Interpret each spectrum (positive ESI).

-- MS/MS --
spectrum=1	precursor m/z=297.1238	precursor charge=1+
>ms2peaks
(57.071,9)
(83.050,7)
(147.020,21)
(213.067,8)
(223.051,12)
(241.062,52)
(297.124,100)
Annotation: Mass differences fit C4H8 to 241.062. By mass alone: 83.050 C5H7O+, 57.071 C4H9+. Tentative formulas, best first: C15H22O4P+ 0.13. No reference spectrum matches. tR 211 s.

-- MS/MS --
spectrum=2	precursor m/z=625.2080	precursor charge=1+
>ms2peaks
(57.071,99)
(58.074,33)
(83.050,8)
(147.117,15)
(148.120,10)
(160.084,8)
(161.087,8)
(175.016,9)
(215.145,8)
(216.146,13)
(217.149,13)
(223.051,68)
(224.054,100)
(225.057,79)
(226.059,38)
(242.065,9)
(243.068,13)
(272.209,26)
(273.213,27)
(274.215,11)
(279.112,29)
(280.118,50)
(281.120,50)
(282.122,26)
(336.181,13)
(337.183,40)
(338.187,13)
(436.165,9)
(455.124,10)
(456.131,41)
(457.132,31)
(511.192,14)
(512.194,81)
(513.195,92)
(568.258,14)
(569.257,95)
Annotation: By mass alone: 147.117 C11H15+, 83.050 C5H7O+, 57.071 C4H9+. No confident formula. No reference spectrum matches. tR 212 s.

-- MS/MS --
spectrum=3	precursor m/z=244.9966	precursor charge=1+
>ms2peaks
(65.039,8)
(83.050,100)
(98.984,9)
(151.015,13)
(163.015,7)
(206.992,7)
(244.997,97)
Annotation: Tentative formulas, best first: C5H11O7P2+ 0.73. Top candidate: [M+H]+ of C5H10O7P2. Assuming C5H11O7P2+: peaks explained: 163.015 C5H8O4P+, 151.015 C4H8O4P+, 98.984 H4O4P+, 83.050 C5H7O+, 65.039 C5H5+. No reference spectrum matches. tR 213 s.

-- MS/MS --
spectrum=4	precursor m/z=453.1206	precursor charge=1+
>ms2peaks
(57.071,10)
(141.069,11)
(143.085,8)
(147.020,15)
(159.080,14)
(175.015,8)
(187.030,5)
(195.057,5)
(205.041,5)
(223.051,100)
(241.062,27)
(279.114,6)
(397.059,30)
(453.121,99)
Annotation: Mass differences fit C4H8 to 397.059. By mass alone: 143.085 C11H11+, 141.069 C11H9+, 57.071 C4H9+. No confident formula. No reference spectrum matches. tR 213 s.

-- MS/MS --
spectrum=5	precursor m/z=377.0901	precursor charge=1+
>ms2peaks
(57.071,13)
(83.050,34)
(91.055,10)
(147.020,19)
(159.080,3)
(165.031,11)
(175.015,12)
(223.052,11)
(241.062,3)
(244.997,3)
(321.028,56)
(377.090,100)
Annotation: Reads as metal adduct ion. Estimated probability 0.66. tR 213 s.

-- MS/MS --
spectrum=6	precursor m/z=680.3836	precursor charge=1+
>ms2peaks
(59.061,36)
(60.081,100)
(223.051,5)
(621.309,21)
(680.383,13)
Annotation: By mass alone: 60.081 C3H10N+, 59.061 C2H7N2+. No confident formula. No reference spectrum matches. tR 216 s.

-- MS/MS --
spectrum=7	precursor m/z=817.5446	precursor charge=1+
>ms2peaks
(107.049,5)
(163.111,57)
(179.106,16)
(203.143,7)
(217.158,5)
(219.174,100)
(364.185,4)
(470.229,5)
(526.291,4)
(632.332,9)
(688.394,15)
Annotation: Ion formula probably C48H73N4O7+. Estimated probability 0.67. tR 216 s.
Ranked candidates for C48H69N3O7 [M+NH4]+: CC(C)(C)c1cc(Cn2c(=O)n(Cc3cc(C(C)(C)C)c(O)c(C(C)(C)C)c3)c(=O)n(Cc3cc(C(C)(C)C)c(O)c(C(C)(C)CO)c3)c2=O)cc(C(C)(C)C)c1O (in silico), p=0.07; CC(C)(C)c1cc(Cn2c(=O)n(Cc3cc(C(C)(C)C)c(O)c(C(C)(C)C)c3)c(=O)n(Cc3cc(C(C)(C)C)c(O)c(C(C)(C)C)c3O)c2=O)cc(C(C)(C)C)c1O (in silico), p=0.05; CC(C)(C)c1cc(Cn2c(=O)n(Cc3cc(C(C)(C)C)c(O)c(C(C)(C)C)c3)c(=O)n(C(O)c3cc(C(C)(C)C)c(O)c(C(C)(C)C)c3)c2=O)cc(C(C)(C)C)c1O (in silico), p=0.04; none of these, p=0.84
Peak assignments: m/z 688.394 C40H54N3O7+; m/z 632.332 C36H46N3O7+; m/z 526.291 C29H40N3O6+; m/z 470.229 C25H32N3O6+; m/z 364.185 C18H26N3O5+; m/z 219.174 C15H23O+; m/z 217.158 C15H21O+; m/z 203.143 C14H19O+; m/z 179.106 C11H15O2+; m/z 163.111 C11H15O+; m/z 107.049 C7H7O+

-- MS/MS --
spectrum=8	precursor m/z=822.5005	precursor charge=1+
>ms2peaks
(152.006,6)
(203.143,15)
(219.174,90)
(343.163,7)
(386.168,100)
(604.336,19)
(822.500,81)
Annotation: Ion formula probably C48H69N3NaO7+. Estimated probability 0.62. tR 217 s.
Ranked candidates for C48H69N3O7 [M+Na]+: CC(C)(C)c1cc(Cn2c(=O)n(Cc3cc(C(C)(C)C)c(O)c(C(C)(C)C)c3)c(=O)n(Cc3cc(C(C)(C)C)c(O)c(C(C)(C)CO)c3)c2=O)cc(C(C)(C)C)c1O (in silico), p=0.06; CC(C)(C)c1cc(Cn2c(=O)n(Cc3cc(C(C)(C)C)c(O)c(C(C)(C)C)c3)c(=O)n(C(O)c3cc(C(C)(C)C)c(O)c(C(C)(C)C)c3)c2=O)cc(C(C)(C)C)c1O (in silico), p=0.05; CC(C)(C)c1cc(Cn2c(=O)n(Cc3cc(C(C)(C)C)c(O)c(C(C)(C)C)c3)c(=O)n(Cc3cc(C(C)(C)C)c(O)c(C(C)(C)C)c3O)c2=O)cc(C(C)(C)C)c1O (in silico), p=0.04; none of these, p=0.85
Peak assignments: m/z 822.500 precursor; m/z 343.163 C17H24N2NaO4+; m/z 219.174 C15H23O+; m/z 203.143 C14H19O+; m/z 152.006 C3H3N3NaO3+

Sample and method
Source: Homo sapiens
Instrument: Q-Exactive HF
Study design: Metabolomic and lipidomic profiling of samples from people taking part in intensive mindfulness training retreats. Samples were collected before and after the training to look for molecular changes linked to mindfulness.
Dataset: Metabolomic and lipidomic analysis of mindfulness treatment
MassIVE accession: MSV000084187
